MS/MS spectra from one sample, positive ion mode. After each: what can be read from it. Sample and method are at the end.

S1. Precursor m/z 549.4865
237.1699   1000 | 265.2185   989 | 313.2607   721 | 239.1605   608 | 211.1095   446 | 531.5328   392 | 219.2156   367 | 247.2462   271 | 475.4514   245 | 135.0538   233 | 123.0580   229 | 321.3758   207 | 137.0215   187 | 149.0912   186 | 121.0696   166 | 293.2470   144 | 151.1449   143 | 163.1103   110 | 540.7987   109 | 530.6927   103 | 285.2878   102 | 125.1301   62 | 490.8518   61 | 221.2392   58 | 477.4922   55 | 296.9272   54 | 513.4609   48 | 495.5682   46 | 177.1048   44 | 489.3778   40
Ion formula C35H65O4+; adduct and structure open. A better scan would help confirm this. RT 4304 s.

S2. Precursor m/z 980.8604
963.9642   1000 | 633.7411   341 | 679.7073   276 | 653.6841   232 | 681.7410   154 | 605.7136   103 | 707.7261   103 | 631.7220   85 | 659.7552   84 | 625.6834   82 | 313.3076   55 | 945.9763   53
Best ion formula, uncertain: C63H114NO6+. A better scan would help confirm this. RT 4307 s.

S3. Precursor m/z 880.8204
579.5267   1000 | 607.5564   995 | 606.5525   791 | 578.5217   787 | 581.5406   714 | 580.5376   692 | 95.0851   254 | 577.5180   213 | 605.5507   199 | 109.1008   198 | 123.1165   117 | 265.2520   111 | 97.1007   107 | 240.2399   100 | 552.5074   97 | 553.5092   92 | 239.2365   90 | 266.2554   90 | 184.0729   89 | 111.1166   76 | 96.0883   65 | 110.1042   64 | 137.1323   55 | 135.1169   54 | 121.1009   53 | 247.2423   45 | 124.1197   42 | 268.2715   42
Best ion formula, uncertain: C55H108NO6+. The selected precursor is its M+2 isotope peak. RT 4308 s.

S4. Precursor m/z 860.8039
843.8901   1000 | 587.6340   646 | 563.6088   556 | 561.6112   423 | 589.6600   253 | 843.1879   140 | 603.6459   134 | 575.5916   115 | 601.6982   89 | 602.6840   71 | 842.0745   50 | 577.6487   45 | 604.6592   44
Best ion formula, uncertain: C55H106NO5+. A better scan would help confirm this. RT 4309 s.

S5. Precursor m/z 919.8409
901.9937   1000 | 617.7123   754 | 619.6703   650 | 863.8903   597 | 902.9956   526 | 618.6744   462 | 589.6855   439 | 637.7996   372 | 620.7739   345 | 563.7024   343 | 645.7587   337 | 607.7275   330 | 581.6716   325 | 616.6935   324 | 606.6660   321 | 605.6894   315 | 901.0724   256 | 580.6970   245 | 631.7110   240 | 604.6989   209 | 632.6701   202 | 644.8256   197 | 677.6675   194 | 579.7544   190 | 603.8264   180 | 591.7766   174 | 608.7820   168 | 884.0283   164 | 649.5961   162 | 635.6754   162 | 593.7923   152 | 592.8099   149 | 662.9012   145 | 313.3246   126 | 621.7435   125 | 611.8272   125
Best ion formula, uncertain: C57H111N2O6+. Another ion of the same compound would help confirm this. RT 4311 s.

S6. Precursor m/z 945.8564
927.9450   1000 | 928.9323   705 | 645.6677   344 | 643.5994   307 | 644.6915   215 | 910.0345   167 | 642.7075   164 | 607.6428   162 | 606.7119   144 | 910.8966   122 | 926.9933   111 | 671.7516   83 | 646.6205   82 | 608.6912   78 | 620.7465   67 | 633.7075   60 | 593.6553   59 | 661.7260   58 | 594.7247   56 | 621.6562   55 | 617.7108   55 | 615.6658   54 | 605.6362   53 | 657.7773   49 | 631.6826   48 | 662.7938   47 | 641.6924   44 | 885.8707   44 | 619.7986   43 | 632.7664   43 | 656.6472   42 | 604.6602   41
Best ion formula, uncertain: C59H113N2O6+. Another ion of the same compound would help confirm this. Much of the strong signal is not assigned to this ion. RT 4311 s.

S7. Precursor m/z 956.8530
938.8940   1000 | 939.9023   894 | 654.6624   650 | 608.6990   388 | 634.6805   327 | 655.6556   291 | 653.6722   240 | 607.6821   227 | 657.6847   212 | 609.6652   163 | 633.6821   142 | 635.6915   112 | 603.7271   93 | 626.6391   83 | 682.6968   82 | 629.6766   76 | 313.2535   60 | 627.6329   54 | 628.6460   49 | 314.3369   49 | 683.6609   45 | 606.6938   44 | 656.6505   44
Best ion formula, uncertain: C61H112NO6+. The selected precursor is its M+2 isotope peak. RT 4312 s.

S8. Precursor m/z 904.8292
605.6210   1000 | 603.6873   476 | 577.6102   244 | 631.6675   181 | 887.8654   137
Best ion formula, uncertain: C57H110NO6+. RT 4313 s.

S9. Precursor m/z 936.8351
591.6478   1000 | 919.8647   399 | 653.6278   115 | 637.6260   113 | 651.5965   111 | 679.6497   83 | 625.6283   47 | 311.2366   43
Best ion formula, uncertain: C61H110NO5+. A better scan would help confirm this. RT 4322 s.

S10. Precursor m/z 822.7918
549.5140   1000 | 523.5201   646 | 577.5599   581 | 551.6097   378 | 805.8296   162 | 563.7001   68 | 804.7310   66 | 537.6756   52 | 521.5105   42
Best ion formula, uncertain: C52H104NO5+. A better scan would help confirm this. RT 4325 s.

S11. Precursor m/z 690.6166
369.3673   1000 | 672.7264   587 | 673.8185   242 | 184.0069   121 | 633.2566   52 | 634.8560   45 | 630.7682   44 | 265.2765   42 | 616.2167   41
Best ion formula, uncertain: C47H80NO2+. A better scan would help confirm this. Much of the strong signal is not assigned to this ion. RT 4330 s.

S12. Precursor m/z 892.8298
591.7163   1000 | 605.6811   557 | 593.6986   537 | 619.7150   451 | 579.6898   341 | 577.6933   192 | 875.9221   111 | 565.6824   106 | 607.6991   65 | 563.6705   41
Best ion formula, uncertain: C56H110NO6+. RT 4332 s.

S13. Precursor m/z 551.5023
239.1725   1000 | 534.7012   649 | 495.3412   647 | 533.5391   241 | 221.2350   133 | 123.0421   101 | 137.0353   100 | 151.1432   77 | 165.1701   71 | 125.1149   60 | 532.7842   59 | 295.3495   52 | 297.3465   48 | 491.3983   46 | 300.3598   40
Ion formula C35H67O4+; adduct and structure open. A better scan would help confirm this. RT 4335 s.

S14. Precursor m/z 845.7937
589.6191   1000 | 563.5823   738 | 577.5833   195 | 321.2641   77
Best ion formula, uncertain: C55H105O5+. A better scan would help confirm this. Much of the strong signal is not assigned to this ion. RT 4343 s.

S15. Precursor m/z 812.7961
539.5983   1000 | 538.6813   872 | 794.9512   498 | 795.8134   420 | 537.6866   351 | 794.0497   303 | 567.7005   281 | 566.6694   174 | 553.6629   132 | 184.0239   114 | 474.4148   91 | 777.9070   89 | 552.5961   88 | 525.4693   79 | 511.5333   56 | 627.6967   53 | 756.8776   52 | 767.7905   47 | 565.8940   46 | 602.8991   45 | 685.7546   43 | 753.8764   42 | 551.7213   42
Best ion formula, uncertain: C51H104NO5+. The selected precursor is its M+2 isotope peak. RT 4345 s.

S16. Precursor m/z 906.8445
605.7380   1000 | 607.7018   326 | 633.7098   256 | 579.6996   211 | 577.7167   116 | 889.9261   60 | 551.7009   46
Best ion formula, uncertain: C57H112NO6+. A better scan would help confirm this. RT 4346 s.

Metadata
Species: Homo sapiens
Mass spectrometer: LTQ Orbitrap Velos
Study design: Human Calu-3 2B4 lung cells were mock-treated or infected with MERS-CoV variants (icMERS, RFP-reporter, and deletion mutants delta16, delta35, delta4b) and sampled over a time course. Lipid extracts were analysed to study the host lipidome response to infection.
Treatment: mock infection
Method: lipidomics, positive mode
Time: 7 hours
Material: Calu-3 2B4 cells
Title: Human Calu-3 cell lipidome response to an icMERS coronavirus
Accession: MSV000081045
